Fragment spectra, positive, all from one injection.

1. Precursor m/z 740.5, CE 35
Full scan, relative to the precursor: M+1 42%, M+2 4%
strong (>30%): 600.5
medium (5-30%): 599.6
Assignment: Ion formula probably C41H75NO8P+. Observed at 4919 s.

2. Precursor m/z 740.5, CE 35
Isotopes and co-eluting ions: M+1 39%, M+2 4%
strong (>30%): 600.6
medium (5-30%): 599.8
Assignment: Ion formula probably C41H75NO8P+. This scan alone may not settle the call. Observed at 4921 s.

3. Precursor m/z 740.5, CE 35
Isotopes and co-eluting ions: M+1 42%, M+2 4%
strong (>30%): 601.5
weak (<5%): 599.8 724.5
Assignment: Ion formula probably C41H75NO8P+. This scan alone may not settle the call. Observed at 4923 s.

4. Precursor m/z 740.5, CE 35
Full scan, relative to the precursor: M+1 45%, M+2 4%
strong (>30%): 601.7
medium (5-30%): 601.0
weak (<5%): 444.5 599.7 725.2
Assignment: Ion formula probably C41H75NO8P+. This scan alone may not settle the call. Observed at 4925 s.

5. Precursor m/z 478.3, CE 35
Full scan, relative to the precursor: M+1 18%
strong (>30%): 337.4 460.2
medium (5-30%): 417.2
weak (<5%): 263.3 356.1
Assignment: Ion formula probably C23H45NO7P+. This scan alone may not settle the call. Observed at 4925 s.

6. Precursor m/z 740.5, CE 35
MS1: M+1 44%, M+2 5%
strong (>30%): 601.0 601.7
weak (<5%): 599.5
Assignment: Ion formula probably C41H75NO8P+. This scan alone may not settle the call. Observed at 4927 s.

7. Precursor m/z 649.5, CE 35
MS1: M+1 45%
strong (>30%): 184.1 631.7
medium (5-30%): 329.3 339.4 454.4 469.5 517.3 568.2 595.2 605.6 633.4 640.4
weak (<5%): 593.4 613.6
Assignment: C35H74N2O6P+; most likely C35H73N2O6P as [M+H]+. No structure assigned. Observed at 4931 s.

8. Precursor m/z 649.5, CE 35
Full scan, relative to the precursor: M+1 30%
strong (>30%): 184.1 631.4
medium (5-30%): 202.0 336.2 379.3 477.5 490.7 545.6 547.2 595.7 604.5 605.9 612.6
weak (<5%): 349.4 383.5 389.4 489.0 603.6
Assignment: Ion formula probably C35H74N2O6P+. Observed at 4932 s.

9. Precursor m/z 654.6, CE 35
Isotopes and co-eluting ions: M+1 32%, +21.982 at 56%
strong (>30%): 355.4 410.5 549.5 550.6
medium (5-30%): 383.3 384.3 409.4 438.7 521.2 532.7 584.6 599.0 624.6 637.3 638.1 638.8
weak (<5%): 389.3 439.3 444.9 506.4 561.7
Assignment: Ion formula probably C39H76NO6+. This scan alone may not settle the call. Observed at 4933 s.

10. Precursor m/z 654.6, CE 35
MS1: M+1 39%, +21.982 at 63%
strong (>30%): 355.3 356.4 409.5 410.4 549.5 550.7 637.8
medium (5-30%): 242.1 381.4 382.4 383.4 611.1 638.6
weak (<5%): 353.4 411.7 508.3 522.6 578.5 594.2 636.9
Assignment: Ion formula probably C39H76NO6+. This scan alone may not settle the call. Observed at 4935 s.

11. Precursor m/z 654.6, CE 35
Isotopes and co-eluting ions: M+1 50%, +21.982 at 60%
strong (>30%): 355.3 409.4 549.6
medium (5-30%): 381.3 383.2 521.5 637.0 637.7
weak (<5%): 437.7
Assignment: Ion formula probably C39H76NO6+. Observed at 4943 s.

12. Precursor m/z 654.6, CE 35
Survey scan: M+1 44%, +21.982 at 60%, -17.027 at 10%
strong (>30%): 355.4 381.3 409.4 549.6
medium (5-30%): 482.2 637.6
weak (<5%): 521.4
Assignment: Ion formula probably C39H76NO6+. This scan alone may not settle the call. Observed at 4946 s.

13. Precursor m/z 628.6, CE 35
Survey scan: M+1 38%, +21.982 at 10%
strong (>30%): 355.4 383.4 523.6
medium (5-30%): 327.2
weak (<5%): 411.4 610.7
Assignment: Ion formula probably C37H74NO6+. This scan alone may not settle the call. Observed at 4950 s.

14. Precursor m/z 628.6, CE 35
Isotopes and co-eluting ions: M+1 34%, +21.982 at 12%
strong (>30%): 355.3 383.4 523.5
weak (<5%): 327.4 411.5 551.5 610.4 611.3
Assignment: Ion formula probably C37H74NO6+. Observed at 4951 s.

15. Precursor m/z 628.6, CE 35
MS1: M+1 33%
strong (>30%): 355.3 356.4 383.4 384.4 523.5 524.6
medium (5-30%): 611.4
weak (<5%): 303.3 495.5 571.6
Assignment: Ion formula probably C37H74NO6+. This scan alone may not settle the call. Observed at 4954 s.

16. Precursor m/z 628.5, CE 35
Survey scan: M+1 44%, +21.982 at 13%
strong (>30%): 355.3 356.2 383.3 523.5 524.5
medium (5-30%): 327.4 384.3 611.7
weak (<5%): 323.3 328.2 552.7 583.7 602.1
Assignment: Ion formula probably C37H74NO6+. This scan alone may not settle the call. Observed at 4956 s.

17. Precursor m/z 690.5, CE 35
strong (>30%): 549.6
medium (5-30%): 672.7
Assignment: Reads as inorganic or metal-containing ion. The spectrum may be mixed. Observed at 4956 s.

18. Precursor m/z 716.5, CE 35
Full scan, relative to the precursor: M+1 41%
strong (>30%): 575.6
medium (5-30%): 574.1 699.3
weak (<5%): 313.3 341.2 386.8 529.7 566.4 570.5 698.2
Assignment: Ion formula probably C39H73NO8P+. The selected precursor is its M+2 isotope peak. Observed at 4962 s.

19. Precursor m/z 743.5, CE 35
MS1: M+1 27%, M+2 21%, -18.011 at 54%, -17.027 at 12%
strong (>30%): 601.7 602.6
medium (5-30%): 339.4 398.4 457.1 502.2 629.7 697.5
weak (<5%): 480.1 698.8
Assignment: Ion formula probably C41H77NO8P+. The selected precursor is its M+1 isotope peak. Observed at 4967 s.

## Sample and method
Listed for the study as a whole: food metagenome, blank sample
Acquired on: LTQ-FT (Thermo Fisher Scientific)
Sample: organism: food metagenome; food: Cheeses (processed)
Dataset: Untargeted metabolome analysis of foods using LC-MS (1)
